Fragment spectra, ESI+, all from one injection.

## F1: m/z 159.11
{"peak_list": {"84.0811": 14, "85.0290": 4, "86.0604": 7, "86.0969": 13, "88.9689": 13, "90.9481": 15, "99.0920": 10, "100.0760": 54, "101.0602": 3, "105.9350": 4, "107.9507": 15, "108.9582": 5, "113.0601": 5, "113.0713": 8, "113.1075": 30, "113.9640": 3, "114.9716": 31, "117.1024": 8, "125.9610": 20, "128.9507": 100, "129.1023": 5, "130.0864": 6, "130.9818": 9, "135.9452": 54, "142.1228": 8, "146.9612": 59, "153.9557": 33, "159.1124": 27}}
Small ions: 117.1024 C5H13N2O+, 113.0713 C5H9N2O+, 86.0969 C5H12N+. Retention 0.9 min.

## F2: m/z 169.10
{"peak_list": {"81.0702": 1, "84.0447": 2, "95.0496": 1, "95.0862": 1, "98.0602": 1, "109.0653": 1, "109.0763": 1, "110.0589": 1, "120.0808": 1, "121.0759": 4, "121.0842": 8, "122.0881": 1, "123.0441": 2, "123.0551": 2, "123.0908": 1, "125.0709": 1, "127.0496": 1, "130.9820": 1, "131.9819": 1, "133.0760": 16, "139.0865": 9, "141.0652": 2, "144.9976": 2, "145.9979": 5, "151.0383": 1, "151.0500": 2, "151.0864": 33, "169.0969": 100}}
Unassigned. Retention 0.9 min.

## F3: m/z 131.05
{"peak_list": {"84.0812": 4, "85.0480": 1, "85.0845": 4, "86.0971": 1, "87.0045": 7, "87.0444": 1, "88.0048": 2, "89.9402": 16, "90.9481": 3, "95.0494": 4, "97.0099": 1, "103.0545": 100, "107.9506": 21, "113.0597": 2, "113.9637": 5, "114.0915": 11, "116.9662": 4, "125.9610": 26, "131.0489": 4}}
Small ions: 103.0545 C8H7+. Retention 0.9 min.

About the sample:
Species: Homo sapiens
Instrument: Q Exactive
Material: feces
Method: Q Exactive
Dataset: AMG SeedGrant
